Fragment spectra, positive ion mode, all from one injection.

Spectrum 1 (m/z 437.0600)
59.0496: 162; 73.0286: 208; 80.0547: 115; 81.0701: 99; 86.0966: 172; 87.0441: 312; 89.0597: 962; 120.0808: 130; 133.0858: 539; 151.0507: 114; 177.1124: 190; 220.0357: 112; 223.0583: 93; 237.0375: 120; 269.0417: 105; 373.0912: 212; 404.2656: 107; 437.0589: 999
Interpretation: By mass alone: 120.0808 C8H10N+, 89.0597 C4H9O2+, 87.0441 C4H7O2+, 86.0966 C5H12N+, 81.0701 C6H9+, 73.0286 C3H5O2+, 59.0496 C3H7O+. Formula: undetermined. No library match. Retention time: 2.5 min.

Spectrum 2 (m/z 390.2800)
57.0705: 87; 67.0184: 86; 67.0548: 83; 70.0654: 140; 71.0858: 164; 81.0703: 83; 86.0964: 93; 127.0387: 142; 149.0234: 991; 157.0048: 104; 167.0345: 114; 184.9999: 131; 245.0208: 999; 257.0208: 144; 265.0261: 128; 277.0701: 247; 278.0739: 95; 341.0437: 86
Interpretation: By mass alone: 86.0964 C5H12N+, 81.0703 C6H9+, 71.0858 C5H11+, 70.0654 C4H8N+, 67.0548 C5H7+, 67.0184 C4H3O+, 57.0705 C4H9+. Formula: undetermined. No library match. Retention time: 2.6 min.

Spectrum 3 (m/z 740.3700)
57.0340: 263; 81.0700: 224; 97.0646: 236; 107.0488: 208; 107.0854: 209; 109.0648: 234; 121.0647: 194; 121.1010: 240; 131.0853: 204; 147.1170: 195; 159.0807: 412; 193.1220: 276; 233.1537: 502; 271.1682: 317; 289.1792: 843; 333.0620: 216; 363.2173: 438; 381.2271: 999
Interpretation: Ranked ion formulas (unconfirmed): C33H58NO17+ 0.61. If C33H58NO17+: fragments: 381.2271 C21H33O6+, 363.2173 C21H31O5+, 333.0620 C16H13O8+, 289.1792 C18H25O3+, 271.1682 C18H23O2+, 233.1537 C15H21O2+, 193.1220 C12H17O2+, 159.0807 C11H11O+, 147.1170 C11H15+, 131.0853 C10H11+, 121.1010 C9H13+, 121.0647 C8H9O+, 109.0648 C7H9O+, 107.0854 C8H11+, 107.0488 C7H7O+, 97.0646 C6H9O+, 81.0700 C6H9+, 57.0340 C3H5O+. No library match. Retention time: 2.6 min.

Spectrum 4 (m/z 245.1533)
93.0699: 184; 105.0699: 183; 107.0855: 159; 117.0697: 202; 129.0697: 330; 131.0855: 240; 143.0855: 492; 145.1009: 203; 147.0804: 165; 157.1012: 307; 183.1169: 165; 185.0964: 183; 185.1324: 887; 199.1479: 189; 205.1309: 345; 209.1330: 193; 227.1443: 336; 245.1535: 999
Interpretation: Precursor loses 2 H2O to 209.1330, CH2O2 to 199.1479, C2H4O2 to 185.1324. By mass alone: 157.1012 C12H13+, 145.1009 C11H13+, 143.0855 C11H11+, 131.0855 C10H11+, 129.0697 C10H9+, 117.0697 C9H9+, 107.0855 C8H11+, 105.0699 C8H9+, 93.0699 C7H9+. Formula: undetermined. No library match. Retention time: 2.5 min.

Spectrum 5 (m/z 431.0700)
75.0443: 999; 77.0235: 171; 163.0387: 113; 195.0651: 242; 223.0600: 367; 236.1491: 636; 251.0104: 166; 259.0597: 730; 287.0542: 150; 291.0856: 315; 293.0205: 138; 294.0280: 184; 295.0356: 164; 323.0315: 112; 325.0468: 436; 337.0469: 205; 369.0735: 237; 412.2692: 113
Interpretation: By mass alone: 77.0235 C2H5O3+, 75.0443 C3H7O2+. Formula: undetermined. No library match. Retention time: 2.6 min.

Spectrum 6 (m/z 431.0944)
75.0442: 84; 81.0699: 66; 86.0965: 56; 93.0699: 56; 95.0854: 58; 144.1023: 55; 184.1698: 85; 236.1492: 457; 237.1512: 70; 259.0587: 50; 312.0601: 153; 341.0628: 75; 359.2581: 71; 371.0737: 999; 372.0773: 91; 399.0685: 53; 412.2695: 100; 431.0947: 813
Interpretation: Best ion formula, uncertain: C19H20NaO10+. Retention time: 2.5 min.
Peaks: m/z 75.0442 C3H7O2+ | m/z 81.0699 C6H9+ | m/z 93.0699 C7H9+ | m/z 95.0854 C7H11+ | m/z 312.0601 C15H13NaO6+• | m/z 341.0628 C16H14NaO7+ (C3H6O3 lost) | m/z 371.0737 C17H16NaO8+ (C2H4O2 lost) | m/z 399.0685 C18H16NaO9+ (CH4O lost) | m/z 431.0947 C19H20NaO10+ (precursor)

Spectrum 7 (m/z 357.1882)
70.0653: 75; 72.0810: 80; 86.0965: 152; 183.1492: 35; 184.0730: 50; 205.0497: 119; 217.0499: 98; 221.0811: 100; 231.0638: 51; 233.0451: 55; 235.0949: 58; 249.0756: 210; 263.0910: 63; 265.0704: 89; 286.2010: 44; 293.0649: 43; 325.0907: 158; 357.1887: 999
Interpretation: By mass alone: 86.0965 C5H12N+, 72.0810 C4H10N+, 70.0653 C4H8N+. Formula: undetermined. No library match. Retention time: 2.4 min.

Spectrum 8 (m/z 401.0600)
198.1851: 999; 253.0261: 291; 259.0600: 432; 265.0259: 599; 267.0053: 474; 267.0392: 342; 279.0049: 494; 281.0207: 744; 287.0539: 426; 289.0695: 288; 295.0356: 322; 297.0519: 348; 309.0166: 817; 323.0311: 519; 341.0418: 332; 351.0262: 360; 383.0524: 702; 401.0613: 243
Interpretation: Likely metal adduct ion. Retention time: 2.5 min.

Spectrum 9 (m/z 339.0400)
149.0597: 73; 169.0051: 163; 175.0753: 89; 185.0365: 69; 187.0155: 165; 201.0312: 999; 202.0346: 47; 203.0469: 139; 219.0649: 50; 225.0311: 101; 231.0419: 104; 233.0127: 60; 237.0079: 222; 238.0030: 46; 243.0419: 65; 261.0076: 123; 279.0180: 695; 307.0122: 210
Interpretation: Likely metal adduct ion. Retention time: 2.6 min.

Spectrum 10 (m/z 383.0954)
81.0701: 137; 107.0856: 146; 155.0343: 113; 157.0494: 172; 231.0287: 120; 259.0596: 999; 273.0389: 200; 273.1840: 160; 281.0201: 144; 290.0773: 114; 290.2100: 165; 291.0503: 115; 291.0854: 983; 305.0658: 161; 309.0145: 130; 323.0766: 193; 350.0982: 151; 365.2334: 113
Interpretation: Ranked ion formulas (unconfirmed): C17H19O10+ 0.65. If right, neutral C17H18O10, [M+H]+. If C17H19O10+: fragment formulas: 323.0766 C15H15O8+, 305.0658 C15H13O7+, 291.0854 C15H15O6+, 291.0503 C14H11O7+, 273.0389 C14H9O6+, 259.0596 C14H11O5+, 231.0287 C12H7O5+, 157.0494 C7H9O4+, 155.0343 C7H7O4+, 107.0856 C8H11+, 81.0701 C6H9+. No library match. Retention time: 2.6 min.

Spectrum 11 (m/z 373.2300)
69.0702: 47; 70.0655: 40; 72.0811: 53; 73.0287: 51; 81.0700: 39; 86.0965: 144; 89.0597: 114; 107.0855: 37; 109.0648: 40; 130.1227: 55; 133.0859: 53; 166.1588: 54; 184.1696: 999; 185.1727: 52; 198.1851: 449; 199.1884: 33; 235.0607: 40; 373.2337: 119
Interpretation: By mass alone: 166.1588 C11H20N+, 133.0859 C6H13O3+, 130.1227 C7H16NO+, 89.0597 C4H9O2+, 86.0965 C5H12N+, 73.0287 C3H5O2+, 72.0811 C4H10N+. Formula: undetermined. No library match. Retention time: 2.4 min.

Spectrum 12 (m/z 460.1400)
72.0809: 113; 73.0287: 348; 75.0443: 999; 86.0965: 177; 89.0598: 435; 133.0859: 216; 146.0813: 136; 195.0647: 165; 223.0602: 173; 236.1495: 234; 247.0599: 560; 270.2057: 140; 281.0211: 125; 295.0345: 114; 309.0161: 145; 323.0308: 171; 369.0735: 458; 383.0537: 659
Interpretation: By mass alone: 146.0813 C6H12NO3+, 133.0859 C6H13O3+, 89.0598 C4H9O2+, 86.0965 C5H12N+, 75.0443 C3H7O2+, 73.0287 C3H5O2+, 72.0809 C4H10N+. Formula: undetermined. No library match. Retention time: 2.5 min.

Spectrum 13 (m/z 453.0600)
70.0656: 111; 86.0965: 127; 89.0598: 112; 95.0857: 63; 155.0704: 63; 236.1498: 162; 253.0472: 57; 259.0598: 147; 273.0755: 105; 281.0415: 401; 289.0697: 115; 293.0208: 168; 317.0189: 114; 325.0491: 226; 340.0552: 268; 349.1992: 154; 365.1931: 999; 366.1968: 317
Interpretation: By mass alone: 155.0704 C8H11O3+, 95.0857 C7H11+, 89.0598 C4H9O2+, 86.0965 C5H12N+, 70.0656 C4H8N+. Formula: undetermined. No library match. Retention time: 2.6 min.

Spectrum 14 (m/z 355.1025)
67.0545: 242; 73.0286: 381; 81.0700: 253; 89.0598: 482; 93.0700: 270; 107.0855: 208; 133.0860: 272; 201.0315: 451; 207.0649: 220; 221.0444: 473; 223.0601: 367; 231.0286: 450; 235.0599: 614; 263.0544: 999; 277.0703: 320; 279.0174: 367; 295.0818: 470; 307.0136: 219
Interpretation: Best ion formula, uncertain: C16H19O9+. Retention time: 2.6 min.
Peaks: m/z 67.0545 C5H7+ | m/z 73.0286 C3H5O2+ | m/z 81.0700 C6H9+ | m/z 89.0598 C4H9O2+ | m/z 93.0700 C7H9+ | m/z 107.0855 C8H11+ | m/z 133.0860 C6H13O3+ | m/z 207.0649 C11H11O4+ (C5H8O5 lost) | m/z 221.0444 C11H9O5+ (C5H10O4 lost) | m/z 223.0601 C11H11O5+ (C5H8O4 lost) | m/z 235.0599 C12H11O5+ (C4H8O4 lost) | m/z 263.0544 C13H11O6+ (C3H8O3 lost) | m/z 277.0703 C14H13O6+ (C2H6O3 lost) | m/z 295.0818 C14H15O7+ (C2H4O2 lost)

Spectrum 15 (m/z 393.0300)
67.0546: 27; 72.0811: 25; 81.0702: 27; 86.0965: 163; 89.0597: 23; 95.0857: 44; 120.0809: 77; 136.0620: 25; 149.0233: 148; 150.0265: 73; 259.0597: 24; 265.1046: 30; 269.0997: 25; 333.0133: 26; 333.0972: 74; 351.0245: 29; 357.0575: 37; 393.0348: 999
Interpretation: By mass alone: 120.0809 C8H10N+, 95.0857 C7H11+, 89.0597 C4H9O2+, 86.0965 C5H12N+, 81.0702 C6H9+, 72.0811 C4H10N+, 67.0546 C5H7+. Formula: undetermined. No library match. Retention time: 2.6 min.

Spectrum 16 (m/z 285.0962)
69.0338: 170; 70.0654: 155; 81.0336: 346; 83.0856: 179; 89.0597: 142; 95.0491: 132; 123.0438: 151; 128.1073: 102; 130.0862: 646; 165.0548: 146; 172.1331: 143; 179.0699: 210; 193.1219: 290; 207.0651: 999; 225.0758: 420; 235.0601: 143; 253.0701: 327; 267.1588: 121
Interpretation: Precursor loses CH4O to 253.0701, C2H4O2 to 225.0758, C6H10O5 to 123.0438. By mass alone: 89.0597 C4H9O2+, 83.0856 C6H11+, 81.0336 C5H5O+, 70.0654 C4H8N+, 69.0338 C4H5O+. Formula: undetermined. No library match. Retention time: 2.5 min.

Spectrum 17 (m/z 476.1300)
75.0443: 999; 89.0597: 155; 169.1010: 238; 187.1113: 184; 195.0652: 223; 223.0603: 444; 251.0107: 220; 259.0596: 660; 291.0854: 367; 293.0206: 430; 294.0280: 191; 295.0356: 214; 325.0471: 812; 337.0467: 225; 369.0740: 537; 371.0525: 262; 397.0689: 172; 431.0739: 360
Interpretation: Likely metal adduct ion. Retention time: 2.6 min.

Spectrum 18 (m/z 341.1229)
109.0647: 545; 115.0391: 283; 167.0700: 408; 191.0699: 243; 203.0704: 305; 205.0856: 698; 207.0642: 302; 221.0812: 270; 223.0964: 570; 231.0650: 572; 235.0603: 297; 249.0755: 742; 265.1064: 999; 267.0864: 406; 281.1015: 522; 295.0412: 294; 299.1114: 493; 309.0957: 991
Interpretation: Best ion formula, uncertain: C16H21O8+. Retention time: 2.4 min.
Chance of each structure for C16H20O8 [M+H]+: COC(=O)C1C2C=CC(C1C(=O)OC)C(C(=O)OC)C2C(=O)OC 0.14 | COC(=O)C1C(C(=O)OC)C2C3OC(=O)C(C2C(=O)OC)C1C3C 0.07 | COC(=O)C1C2C(C(=O)OC)C3C(C(=O)OC)C2C(C(=O)OC)C13 0.05 | other 0.74
Peaks: m/z 109.0647 C7H9O+ | m/z 115.0391 C5H7O3+ | m/z 167.0700 C9H11O3+ (C7H10O5 lost) | m/z 191.0699 C11H11O3+ (C5H10O5 lost) | m/z 203.0704 C12H11O3+ (C4H10O5 lost) | m/z 205.0856 C12H13O3+ (C4H8O5 lost) | m/z 207.0642 C11H11O4+ (C5H10O4 lost) | m/z 221.0812 C12H13O4+ (C4H8O4 lost) | m/z 223.0964 C12H15O4+ (C4H6O4 lost) | m/z 231.0650 C13H11O4+ (C3H10O4 lost) | m/z 235.0603 C12H11O5+ (C4H10O3 lost) | m/z 249.0755 C13H13O5+ (C3H8O3 lost) | m/z 265.1064 C14H17O5+ (C2H4O3 lost) | m/z 267.0864 C13H15O6+ (C3H6O2 lost) | m/z 281.1015 C14H17O6+ (C2H4O2 lost) | m/z 299.1114 C14H19O7+ (C2H2O lost) | m/z 309.0957 C15H17O7+ (CH4O lost)

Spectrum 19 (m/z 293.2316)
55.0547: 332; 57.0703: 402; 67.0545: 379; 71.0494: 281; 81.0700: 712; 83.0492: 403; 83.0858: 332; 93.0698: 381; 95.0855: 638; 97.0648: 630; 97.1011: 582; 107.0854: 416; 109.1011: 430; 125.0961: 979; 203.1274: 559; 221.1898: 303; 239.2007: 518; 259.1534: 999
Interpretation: Ion C15H33O5+, likely [M+H]+ of C15H32O5; structure open. A better scan would help confirm this. Retention time: 2.6 min.
Peaks: m/z 55.0547 C4H7+ | m/z 57.0703 C4H9+ | m/z 67.0545 C5H7+ | m/z 71.0494 C4H7O+ | m/z 81.0700 C6H9+ | m/z 83.0492 C5H7O+ | m/z 83.0858 C6H11+ | m/z 93.0698 C7H9+ | m/z 95.0855 C7H11+ (C8H22O5 lost) | m/z 97.0648 C6H9O+ (C9H24O4 lost) | m/z 97.1011 C7H13+ (C8H20O5 lost) | m/z 107.0854 C8H11+ (C7H22O5 lost) | m/z 109.1011 C8H13+ (C7H20O5 lost) | m/z 125.0961 C8H13O+ (C7H20O4 lost) | m/z 221.1898 C15H25O+ (H8O4 lost) | m/z 239.2007 C15H27O2+ (3 H2O lost)

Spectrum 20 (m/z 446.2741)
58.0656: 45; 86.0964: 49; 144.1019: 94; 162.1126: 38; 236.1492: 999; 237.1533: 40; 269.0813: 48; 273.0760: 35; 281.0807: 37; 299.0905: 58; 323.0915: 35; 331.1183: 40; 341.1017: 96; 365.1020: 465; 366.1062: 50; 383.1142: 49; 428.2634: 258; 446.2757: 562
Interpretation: The ion is C22H40NO8+. A better scan would help confirm this. Retention time: 2.6 min.
Peaks: m/z 236.1492 C10H22NO5+ | m/z 428.2634 C22H38NO7+ (H2O lost) | m/z 446.2757 C22H40NO8+ (precursor)

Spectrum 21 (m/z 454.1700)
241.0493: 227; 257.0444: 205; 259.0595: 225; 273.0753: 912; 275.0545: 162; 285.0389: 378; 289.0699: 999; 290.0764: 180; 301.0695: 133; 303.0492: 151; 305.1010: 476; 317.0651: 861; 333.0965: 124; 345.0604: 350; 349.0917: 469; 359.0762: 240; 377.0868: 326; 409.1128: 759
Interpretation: Ion C21H28NO10+, likely [M+NH4]+ of C21H24O10; structure open. Retention time: 2.5 min.
Peaks: m/z 241.0493 C14H9O4+ | m/z 259.0595 C14H11O5+ (C7H17NO5 lost) | m/z 273.0753 C15H13O5+ (C6H15NO5 lost) | m/z 275.0545 C14H11O6+ (C7H17NO4 lost) | m/z 289.0699 C15H13O6+ (C6H15NO4 lost) | m/z 305.1010 C16H17O6+ (C5H11NO4 lost) | m/z 333.0965 C17H17O7+ (C4H11NO3 lost) | m/z 349.0917 C17H17O8+ (C4H11NO2 lost) | m/z 359.0762 C18H15O8+ (C3H13NO2 lost) | m/z 377.0868 C18H17O9+ (C3H11NO lost) | m/z 409.1128 C19H21O10+ (C2H7N lost)

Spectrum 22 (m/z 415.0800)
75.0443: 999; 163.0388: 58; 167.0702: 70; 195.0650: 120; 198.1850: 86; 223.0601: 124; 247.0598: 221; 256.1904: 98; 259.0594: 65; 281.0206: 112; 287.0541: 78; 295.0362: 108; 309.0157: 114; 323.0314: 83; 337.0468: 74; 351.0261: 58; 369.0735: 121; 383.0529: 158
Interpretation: Precursor loses CH4O to 383.0529. Ranked ion formulas (unconfirmed): C16H19N2O9S+ 0.69. If right, neutral C16H18N2O9S, [M+H]+. If C16H19N2O9S+: main product ions: 383.0529 C15H15N2O8S+, 369.0735 C15H17N2O7S+, 323.0314 C13H11N2O6S+, 223.0601 C11H11O5+, 195.0650 C10H11O4+, 167.0702 C9H11O3+, 163.0388 C9H7O3+, 75.0443 C3H7O2+. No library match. Retention time: 2.5 min.

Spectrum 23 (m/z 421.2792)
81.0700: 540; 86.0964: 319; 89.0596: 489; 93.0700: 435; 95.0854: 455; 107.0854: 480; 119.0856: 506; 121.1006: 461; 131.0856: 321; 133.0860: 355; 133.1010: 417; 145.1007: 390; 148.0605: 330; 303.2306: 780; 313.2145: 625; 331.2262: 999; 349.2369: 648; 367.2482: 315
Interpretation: Precursor loses 3 H2O to 367.2482. By mass alone: 145.1007 C11H13+, 133.1010 C10H13+, 133.0860 C6H13O3+, 131.0856 C10H11+, 121.1006 C9H13+, 119.0856 C9H11+, 107.0854 C8H11+, 95.0854 C7H11+, 93.0700 C7H9+, 89.0596 C4H9O2+, 86.0964 C5H12N+, 81.0700 C6H9+. Formula: undetermined. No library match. Retention time: 2.6 min.

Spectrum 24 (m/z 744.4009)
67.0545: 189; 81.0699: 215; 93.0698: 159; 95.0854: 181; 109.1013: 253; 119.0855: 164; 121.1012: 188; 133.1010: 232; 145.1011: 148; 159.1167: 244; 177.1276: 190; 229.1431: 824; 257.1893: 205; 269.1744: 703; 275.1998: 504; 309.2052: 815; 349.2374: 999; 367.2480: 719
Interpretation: Ion C33H62NO17+, likely [M+NH4]+ of C33H58O17; structure open. Retention time: 2.4 min.
Peaks: m/z 67.0545 C5H7+ | m/z 81.0699 C6H9+ | m/z 93.0698 C7H9+ | m/z 95.0854 C7H11+ | m/z 109.1013 C8H13+ | m/z 119.0855 C9H11+ | m/z 121.1012 C9H13+ | m/z 133.1010 C10H13+ | m/z 145.1011 C11H13+ | m/z 159.1167 C12H15+ | m/z 177.1276 C12H17O+ | m/z 229.1431 C12H21O4+ | m/z 257.1893 C18H25O+ | m/z 269.1744 C15H25O4+ | m/z 275.1998 C18H27O2+ | m/z 309.2052 C18H29O4+ | m/z 349.2374 C21H33O4+ | m/z 367.2480 C21H35O5+

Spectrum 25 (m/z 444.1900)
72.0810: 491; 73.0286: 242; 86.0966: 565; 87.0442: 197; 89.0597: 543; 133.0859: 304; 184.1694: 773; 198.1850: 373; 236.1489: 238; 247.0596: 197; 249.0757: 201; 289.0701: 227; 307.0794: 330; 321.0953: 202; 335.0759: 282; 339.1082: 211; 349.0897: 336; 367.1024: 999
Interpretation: By mass alone: 133.0859 C6H13O3+, 89.0597 C4H9O2+, 87.0442 C4H7O2+, 86.0966 C5H12N+, 73.0286 C3H5O2+, 72.0810 C4H10N+. Formula: undetermined. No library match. Retention time: 2.5 min.

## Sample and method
Source given for the study: environmental samples
Instrument: Q Exactive
Study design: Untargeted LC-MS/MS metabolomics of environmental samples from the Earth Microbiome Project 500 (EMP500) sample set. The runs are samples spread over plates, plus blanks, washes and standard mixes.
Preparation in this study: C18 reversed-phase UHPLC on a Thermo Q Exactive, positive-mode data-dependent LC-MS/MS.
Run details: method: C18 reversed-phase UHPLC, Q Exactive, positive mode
Project: EMP 500 Metabolomics
Tags: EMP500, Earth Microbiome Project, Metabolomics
